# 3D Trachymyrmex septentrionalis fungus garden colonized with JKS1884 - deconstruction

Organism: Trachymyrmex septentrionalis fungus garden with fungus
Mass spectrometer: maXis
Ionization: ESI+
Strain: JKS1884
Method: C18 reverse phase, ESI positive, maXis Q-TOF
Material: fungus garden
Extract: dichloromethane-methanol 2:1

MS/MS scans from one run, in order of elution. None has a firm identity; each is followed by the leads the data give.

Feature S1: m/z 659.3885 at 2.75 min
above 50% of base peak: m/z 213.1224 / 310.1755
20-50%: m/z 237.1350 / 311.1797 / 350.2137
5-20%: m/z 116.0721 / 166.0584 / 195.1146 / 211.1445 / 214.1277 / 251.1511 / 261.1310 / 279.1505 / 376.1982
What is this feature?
Tentatively CC(C)CC(NC(=O)C(Cc1cnc[nH]1)NC(=O)C(N)C(C)C)C(=O)N1CCCC1C(=O)N1CCCC1C(=O)N1CCCC1C(=O)O or a related isomer (C32H50N8O7, [M+H]+). Class: Polypeptides.
Chance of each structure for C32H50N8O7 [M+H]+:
  CC(C)CC(NC(=O)C(Cc1cnc[nH]1)NC(=O)C(N)C(C)C)C(=O)N1CCCC1C(=O)N1CCCC1C(=O)N1CCCC1C(=O)O (34%)
  CCC(C)C(NC(=O)C(Cc1cnc[nH]1)NC(=O)C(N)C(C)C)C(=O)N1CCCC1C(=O)N1CCCC1C(=O)N1CCCC1C(=O)O (in silico) (5%)
  none of these (61%)
Peak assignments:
  211.1445 C11H19N2O2+
  213.1224 C8H15N5O2+•
  251.1511 C12H19N4O2+
  261.1310 C8H17N6O4+
  279.1505 C18H19N2O+
  376.1982 C18H26N5O4+

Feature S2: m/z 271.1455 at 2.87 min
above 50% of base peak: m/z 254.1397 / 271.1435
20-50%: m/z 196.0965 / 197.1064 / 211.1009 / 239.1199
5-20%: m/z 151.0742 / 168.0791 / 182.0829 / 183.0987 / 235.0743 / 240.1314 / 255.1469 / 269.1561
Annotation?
Neutral losses: CH4O to 239.1199.

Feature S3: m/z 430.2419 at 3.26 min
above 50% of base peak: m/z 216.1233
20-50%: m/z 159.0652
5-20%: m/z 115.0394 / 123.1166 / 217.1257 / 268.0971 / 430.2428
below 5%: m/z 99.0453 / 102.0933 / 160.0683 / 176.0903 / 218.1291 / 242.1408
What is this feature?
[M+H]+ of C21H35NO8, probably COC(=O)CCC(=O)OCCN1C(C)(C)CC(OC(=O)CCC(=O)OC)CC1(C)C. Class: Carboxylic acids and derivatives.
Chance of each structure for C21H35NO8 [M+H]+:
  COC(=O)CCC(=O)OCCN1C(C)(C)CC(OC(=O)CCC(=O)OC)CC1(C)C (78%)
  none of these (22%)
Peak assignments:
  115.0394 C5H7O3+ from *C(=O)CCC(=O)OC
  123.1166 C9H15+
  159.0652 C7H11O4+ from *CCOC(=O)CCC(=O)OC
  216.1233 C10H18NO4+
  430.2428 C21H36NO8+ precursor

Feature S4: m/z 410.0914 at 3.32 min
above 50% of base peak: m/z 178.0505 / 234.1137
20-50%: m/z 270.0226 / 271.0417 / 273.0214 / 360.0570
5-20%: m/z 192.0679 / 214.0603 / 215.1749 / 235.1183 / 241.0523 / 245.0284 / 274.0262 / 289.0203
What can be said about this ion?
No confident match or formula.

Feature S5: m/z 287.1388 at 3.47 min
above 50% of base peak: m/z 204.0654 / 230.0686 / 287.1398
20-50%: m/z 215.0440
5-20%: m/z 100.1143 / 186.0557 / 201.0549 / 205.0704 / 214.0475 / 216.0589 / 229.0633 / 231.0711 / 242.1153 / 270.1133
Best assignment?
Ion C16H19N2O3+, likely [M+H]+ of C16H18N2O3; structure open. A better scan would help confirm this.
Peak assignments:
  186.0557 C11H8NO2+ (C5H11NO lost)
  201.0549 C12H9O3+ (C4H10N2 lost)
  204.0654 C11H10NO3+ (C5H9N lost)
  230.0686 C12H10N2O3+•
  270.1133 C16H16NO3+ (NH3 lost)
  287.1398 C16H19N2O3+ precursor

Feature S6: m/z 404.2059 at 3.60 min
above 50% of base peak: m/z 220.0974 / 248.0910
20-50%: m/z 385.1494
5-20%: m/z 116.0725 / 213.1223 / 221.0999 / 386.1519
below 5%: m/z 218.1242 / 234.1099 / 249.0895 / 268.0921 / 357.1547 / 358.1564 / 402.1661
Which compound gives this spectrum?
Best ion formula, uncertain: C22H30NO6+. A better scan would help confirm this.
Peak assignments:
  220.0974 C12H14NO3+ (C10H16O3 lost)
  248.0910 C13H14NO4+ (C9H16O2 lost)

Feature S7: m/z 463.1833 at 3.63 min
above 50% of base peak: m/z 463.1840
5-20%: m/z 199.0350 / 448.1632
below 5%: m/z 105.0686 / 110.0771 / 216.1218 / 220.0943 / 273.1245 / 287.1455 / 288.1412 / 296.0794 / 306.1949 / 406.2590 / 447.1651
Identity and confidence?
[M+Na]+ of C24H28N2O6, probably Diferuloyl putrescine, COc1cc(C=CC(=O)NCCCCNC(=O)C=Cc2ccc(O)c(OC)c2)ccc1O. Class: Cinnamic acids and derivatives. This ion alone may not settle the call.
Peak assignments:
  199.0350 C7H7N2O5+
  216.1218 C8H19NNaO4+
  220.0943 C10H15NNaO3+
  296.0794 C16H12N2O4+•
  447.1651 C24H26NNaO6+•
  448.1632 C23H25N2NaO6+•

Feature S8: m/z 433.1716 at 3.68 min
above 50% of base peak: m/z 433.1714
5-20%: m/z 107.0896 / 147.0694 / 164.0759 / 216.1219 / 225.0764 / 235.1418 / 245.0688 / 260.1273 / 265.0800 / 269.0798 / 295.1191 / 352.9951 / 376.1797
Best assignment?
Best ion formula, uncertain: C23H26N2NaO5+. This ion alone may not settle the call.
Peak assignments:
  225.0764 C11H13O5+
  235.1418 C11H20N2NaO2+ (C12H6O3 lost)
  245.0688 C14H10N2NaO+ (C9H16O4 lost)
  265.0800 C10H14N2NaO5+ (C13H12 lost)
  376.1797 C23H24N2O3+•
  433.1714 C23H26N2NaO5+ precursor
